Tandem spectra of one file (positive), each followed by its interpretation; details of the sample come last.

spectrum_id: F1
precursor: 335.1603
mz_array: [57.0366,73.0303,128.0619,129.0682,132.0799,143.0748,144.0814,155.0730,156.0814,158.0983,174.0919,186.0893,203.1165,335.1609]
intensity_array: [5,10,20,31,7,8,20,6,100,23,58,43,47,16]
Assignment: By mass alone: 156.0814 C11H10N+, 144.0814 C10H10N+. No formula scored well. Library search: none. Eluted at 458 s.

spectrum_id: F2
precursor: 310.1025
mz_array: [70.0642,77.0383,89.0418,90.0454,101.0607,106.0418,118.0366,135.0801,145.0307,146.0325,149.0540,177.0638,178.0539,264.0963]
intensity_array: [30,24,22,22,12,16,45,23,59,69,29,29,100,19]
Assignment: Losses from the precursor: CH2O2 to 264.0963. By mass alone: 101.0607 C5H9O2+, 77.0383 C6H5+, 70.0642 C4H8N+. No formula scored well. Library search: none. Eluted at 461 s.

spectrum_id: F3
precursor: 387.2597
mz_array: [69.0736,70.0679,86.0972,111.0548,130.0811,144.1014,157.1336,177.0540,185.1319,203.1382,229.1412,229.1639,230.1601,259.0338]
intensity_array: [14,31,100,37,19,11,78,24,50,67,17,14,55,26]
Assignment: Tentative composition C18H35N4O5+. (p = 0.57). Eluted at 458 s.
Peaks: m/z 86.0972 C5H12N+; m/z 111.0548 C5H7N2O+; m/z 144.1014 C7H14NO2+; m/z 157.1336 C8H17N2O+; m/z 177.0540 C10H9O3+; m/z 185.1319 C14H17+; m/z 203.1382 C9H19N2O3+
Candidates for C18H34N4O5 [M+H]+, with the chance of each: CC(C)CC(NC(=O)C(C)NC(=O)C(CC(C)C)NC(=O)C(C)N)C(=O)O: 0.07; CCC(C)C(N)C(=O)NC(C)C(=O)NC(C)C(=O)NC(C(=O)O)C(C)CC: 0.05; none of these: 0.88

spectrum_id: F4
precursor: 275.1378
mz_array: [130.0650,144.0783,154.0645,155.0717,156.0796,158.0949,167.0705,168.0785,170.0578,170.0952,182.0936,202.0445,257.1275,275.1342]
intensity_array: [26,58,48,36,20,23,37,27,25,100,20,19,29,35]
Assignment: C15H19N2O3+; most likely C15H18N2O3 as [M+H]+. No structure assigned. (p = 0.80). Eluted at 458 s.
Peaks: m/z 130.0650 C9H8N+; m/z 154.0645 C11H8N+; m/z 167.0705 C9H11O3+; m/z 168.0785 C9H12O3+•; m/z 170.0952 C12H12N+; m/z 182.0936 C10H14O3+•; m/z 257.1275 C15H17N2O2+

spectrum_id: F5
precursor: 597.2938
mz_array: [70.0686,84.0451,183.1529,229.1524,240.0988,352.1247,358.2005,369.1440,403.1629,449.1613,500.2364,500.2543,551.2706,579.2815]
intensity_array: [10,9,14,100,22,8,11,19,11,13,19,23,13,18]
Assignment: Losses from the precursor: H2O to 579.2815. By mass alone: 84.0451 C4H6NO+. No formula scored well. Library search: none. Eluted at 457 s.

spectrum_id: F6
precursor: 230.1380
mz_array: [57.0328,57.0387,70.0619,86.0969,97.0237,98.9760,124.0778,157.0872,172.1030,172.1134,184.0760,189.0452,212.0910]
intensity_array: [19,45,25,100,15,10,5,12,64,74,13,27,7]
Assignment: Tentative composition C11H20NO4+. Eluted at 458 s.

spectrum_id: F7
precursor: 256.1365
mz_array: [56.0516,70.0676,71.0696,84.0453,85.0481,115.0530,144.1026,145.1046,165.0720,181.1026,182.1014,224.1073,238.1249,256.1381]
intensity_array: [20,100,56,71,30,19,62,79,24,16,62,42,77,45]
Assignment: Tentative composition C12H19N2O4+. The selected precursor is its M+1 isotope peak. Eluted at 459 s.

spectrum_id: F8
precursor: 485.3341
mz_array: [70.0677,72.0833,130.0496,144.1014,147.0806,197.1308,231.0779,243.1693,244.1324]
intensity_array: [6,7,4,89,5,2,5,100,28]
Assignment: The ion at 243.1693 would be the monomer if this is a proton-bound dimer. Tentative formulas, best first: C22H50N2O7P+, score 0.16. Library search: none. Eluted at 460 s.

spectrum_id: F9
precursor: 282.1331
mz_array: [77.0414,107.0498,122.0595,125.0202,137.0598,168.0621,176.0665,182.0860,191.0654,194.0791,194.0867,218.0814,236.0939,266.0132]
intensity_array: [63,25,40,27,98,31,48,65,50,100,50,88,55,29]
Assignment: Tentative composition C14H20NO5+. Eluted at 453 s.

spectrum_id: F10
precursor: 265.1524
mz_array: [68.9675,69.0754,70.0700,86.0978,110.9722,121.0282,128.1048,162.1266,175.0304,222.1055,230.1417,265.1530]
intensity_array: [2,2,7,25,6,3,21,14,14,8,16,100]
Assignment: Ion formula C12H22N2NaO3+; adduct and structure open. This ion alone may not settle the call. Eluted at 455 s.

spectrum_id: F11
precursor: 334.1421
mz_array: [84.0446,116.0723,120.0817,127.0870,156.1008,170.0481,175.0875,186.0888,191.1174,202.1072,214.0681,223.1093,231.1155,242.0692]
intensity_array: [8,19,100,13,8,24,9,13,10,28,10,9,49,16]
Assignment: Tentative composition C16H20N3O5+. This scan alone may not settle the call. (p = 0.75). Eluted at 453 s.
Peaks: m/z 84.0446 C4H6NO+; m/z 120.0817 C8H10N+; m/z 127.0870 C6H11N2O+; m/z 156.1008 C8H14NO2+; m/z 170.0481 C10H6N2O+•; m/z 175.0875 C10H11N2O+; m/z 191.1174 C11H15N2O+; m/z 202.1072 C9H16NO4+; m/z 223.1093 C11H15N2O3+; m/z 242.0692 C13H10N2O3+•
Candidates for C16H21N3O6 [M+H-H2O]+, with the chance of each: Glu-Phe-Gly, NC(CCC(=O)O)C(=O)NC(Cc1ccccc1)C(=O)NCC(=O)O: 0.36; none of these: 0.64

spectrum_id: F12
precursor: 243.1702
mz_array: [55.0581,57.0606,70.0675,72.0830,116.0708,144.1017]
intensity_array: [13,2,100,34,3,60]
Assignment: Ion formula C12H23N2O3+; adduct and structure open. Much of the strong signal is not assigned to this ion. Eluted at 456 s.

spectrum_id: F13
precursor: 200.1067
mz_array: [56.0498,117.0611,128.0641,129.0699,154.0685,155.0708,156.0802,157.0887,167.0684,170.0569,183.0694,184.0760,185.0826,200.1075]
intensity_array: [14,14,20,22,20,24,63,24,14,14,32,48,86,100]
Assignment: Tentative formulas, best first: C13H14NO+, score 0.93. If right, neutral C13H13NO, [M+H]+. If C13H14NO+: main product ions: 184.0760 C12H10NO+, 156.0802 C11H10N+, 129.0699 C10H9+, 56.0498 C3H6N+. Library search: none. Eluted at 459 s.

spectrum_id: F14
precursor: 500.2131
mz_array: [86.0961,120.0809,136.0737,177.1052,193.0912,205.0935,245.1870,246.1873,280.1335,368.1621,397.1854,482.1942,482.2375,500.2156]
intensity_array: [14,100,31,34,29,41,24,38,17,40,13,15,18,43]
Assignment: C24H30N5O7+; most likely C24H29N5O7 as [M+H]+. No structure assigned. Class: Polypeptides. (p = 0.97). Eluted at 456 s.
Peaks: m/z 86.0961 C5H12N+; m/z 120.0809 C8H10N+; m/z 205.0935 C6H13N4O4+; m/z 280.1335 C18H18NO2+; m/z 368.1621 C20H22N3O4+; m/z 397.1854 C21H25N4O4+; m/z 500.2156 C24H30N5O7+ (precursor)
Candidates for C24H29N5O7 [M+H]+, with the chance of each: Historphin, NC(Cc1ccc(O)cc1)C(=O)NCC(=O)NC(Cc1ccccc1)C(=O)NCC(=O)NCC(=O)O: 0.30; NC(Cc1ccccc1)C(=O)NCC(=O)NC(Cc1ccc(O)cc1)C(=O)NCC(=O)NCC(=O)O: 0.22; NC(Cc1ccccc1)C(=O)NC(Cc1ccc(O)cc1)C(=O)NCC(=O)NCC(=O)NCC(=O)O: 0.08; none of these: 0.40

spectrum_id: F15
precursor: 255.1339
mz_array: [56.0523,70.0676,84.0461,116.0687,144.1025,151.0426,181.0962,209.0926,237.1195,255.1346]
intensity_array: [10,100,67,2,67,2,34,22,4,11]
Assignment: Losses from the precursor: C2H6O to 209.0926. By mass alone: 144.1025 C7H14NO2+. No formula scored well. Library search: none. Eluted at 460 s.

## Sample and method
Source given for the study: vinegar
Acquired on: Agilent 5977B,  TripleTOF5600
Sample: material: commercial vinegar
Project: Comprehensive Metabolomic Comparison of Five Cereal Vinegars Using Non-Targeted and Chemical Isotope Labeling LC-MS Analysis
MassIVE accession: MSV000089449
